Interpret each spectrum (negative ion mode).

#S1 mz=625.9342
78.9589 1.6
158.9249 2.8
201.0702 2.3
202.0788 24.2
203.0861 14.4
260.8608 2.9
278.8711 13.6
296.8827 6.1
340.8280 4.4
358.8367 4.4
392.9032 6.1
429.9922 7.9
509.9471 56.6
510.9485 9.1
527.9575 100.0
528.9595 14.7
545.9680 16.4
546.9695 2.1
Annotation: Likely inorganic or metal-containing ion. Confidence 0.65. RT = 362 s Energy setting: 30.

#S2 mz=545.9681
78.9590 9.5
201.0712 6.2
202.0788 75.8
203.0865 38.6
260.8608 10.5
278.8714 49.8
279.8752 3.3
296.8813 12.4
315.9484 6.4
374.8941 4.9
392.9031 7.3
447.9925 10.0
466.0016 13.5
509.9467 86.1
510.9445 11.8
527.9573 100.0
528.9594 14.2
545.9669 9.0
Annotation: Losses from the precursor: H2O to 527.9573, 2 H2O to 509.9467, HPO3 to 466.0016, H3PO4 to 447.9925. RT = 362 s Energy setting: 30.

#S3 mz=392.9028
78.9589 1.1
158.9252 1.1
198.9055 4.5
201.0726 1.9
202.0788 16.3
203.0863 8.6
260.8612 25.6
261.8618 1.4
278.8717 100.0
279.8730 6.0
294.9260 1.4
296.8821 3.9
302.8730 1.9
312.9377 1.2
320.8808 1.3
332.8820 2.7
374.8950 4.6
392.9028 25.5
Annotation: Likely inorganic or metal-containing ion. This scan alone may not settle the call. Confidence 0.78. RT = 362 s Energy setting: 30.

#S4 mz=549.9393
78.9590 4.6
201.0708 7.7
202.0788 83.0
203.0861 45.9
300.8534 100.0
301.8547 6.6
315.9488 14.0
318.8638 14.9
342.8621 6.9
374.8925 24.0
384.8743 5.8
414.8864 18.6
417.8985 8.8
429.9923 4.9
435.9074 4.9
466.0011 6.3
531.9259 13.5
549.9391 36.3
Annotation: Likely inorganic or metal-containing ion. Confidence 0.65. RT = 362 s Energy setting: 30.

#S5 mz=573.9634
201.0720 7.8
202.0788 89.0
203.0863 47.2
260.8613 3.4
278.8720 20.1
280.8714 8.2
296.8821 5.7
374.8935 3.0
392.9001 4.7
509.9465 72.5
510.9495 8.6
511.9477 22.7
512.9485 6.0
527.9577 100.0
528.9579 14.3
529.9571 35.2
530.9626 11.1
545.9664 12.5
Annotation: Likely inorganic or metal-containing ion. Confidence 0.65. RT = 362 s Energy setting: 30.

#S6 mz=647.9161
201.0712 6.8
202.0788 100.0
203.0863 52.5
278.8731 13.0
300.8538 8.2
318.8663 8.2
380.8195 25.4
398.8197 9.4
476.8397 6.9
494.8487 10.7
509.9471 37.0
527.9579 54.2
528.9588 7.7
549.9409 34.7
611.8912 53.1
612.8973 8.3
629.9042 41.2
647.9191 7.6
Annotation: Likely inorganic or metal-containing ion. Confidence 0.65. RT = 363 s Energy setting: 30.

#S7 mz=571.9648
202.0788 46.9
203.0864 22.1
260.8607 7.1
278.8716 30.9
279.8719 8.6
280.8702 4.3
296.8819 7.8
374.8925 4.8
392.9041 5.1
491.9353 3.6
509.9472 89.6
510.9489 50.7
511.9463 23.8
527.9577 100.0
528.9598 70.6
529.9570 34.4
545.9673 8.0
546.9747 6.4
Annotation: Likely inorganic or metal-containing ion. Confidence 0.65. RT = 363 s Energy setting: 30.

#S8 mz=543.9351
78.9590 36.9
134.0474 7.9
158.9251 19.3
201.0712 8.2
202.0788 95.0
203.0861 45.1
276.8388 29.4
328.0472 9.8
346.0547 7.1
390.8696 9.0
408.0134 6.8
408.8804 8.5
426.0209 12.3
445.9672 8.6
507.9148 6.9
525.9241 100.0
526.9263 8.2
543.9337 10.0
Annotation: Losses from the precursor: H2O to 525.9241. RT = 363 s Energy setting: 30.

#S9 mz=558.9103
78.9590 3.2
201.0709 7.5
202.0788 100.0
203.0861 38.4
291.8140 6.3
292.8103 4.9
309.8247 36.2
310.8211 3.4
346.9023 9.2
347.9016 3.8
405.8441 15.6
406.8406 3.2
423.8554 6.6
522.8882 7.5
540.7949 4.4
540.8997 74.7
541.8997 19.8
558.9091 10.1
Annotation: Likely inorganic or metal-containing ion. Confidence 0.65. RT = 363 s Energy setting: 30.

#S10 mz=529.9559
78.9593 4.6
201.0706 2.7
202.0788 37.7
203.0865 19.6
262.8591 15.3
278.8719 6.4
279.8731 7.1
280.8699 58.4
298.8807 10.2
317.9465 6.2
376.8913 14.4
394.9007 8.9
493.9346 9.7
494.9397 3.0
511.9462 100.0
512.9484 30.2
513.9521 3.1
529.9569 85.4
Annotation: Likely inorganic or metal-containing ion. Confidence 0.80. RT = 363 s Energy setting: 30.

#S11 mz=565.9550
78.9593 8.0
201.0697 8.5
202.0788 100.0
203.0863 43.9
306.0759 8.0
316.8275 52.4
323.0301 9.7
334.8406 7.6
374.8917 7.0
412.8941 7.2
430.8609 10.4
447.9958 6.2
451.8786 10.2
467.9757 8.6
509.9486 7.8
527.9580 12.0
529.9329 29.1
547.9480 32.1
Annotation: Likely inorganic or metal-containing ion. Confidence 0.65. RT = 364 s Energy setting: 30.

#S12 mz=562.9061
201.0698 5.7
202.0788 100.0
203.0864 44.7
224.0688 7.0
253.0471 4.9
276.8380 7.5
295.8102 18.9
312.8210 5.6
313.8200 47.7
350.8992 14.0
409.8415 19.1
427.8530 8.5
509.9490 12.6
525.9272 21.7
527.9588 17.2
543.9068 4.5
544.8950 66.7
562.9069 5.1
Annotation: Likely inorganic or metal-containing ion. Confidence 0.80. RT = 364 s Energy setting: 30.

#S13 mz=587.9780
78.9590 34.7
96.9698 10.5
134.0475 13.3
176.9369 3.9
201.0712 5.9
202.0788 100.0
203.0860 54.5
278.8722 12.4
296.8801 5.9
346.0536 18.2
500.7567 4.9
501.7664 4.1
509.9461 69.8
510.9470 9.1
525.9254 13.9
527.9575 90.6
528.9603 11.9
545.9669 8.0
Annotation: Likely inorganic or metal-containing ion. Confidence 0.80. The spectrum may be mixed. RT = 364 s Energy setting: 30.

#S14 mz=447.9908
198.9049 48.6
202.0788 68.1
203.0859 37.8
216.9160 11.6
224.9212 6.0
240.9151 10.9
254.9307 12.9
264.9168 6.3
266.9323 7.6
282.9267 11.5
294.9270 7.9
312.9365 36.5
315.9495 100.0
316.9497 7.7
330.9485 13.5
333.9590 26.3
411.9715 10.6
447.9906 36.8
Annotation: Likely inorganic or metal-containing ion. Confidence 0.80. RT = 364 s Energy setting: 30.

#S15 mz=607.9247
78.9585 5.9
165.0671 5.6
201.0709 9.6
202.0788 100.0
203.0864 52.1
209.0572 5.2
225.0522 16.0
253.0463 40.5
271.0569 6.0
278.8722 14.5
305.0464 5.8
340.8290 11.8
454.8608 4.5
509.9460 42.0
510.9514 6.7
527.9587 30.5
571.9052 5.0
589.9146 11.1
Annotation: Losses from the precursor: H2O to 589.9146, HPO3 to 527.9587. RT = 364 s Energy setting: 30.

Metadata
Instrument: Thermo Orbitrap Exploris 120
Study design: Untargeted metabolomics of wild-type and CRISPR TIGAR-knockout HT-29 Cl.16E goblet-like colon cells grown in bicarbonate-free DMEM with dialyzed serum. The design compares knockout with wild type, three biological replicates each, to see effects on the pentose phosphate pathway.
Sample metadata: run type: pooled QC; material: Tumor cells; chromatography: HILIC; ACQUITY UPLC BEH Amide (150 x 2.1 mm, 1.7 μm)
Dataset: Comparative Untargeted Metabolomics of TIGAR-Knockout and Control HT29 CL.16E Cells
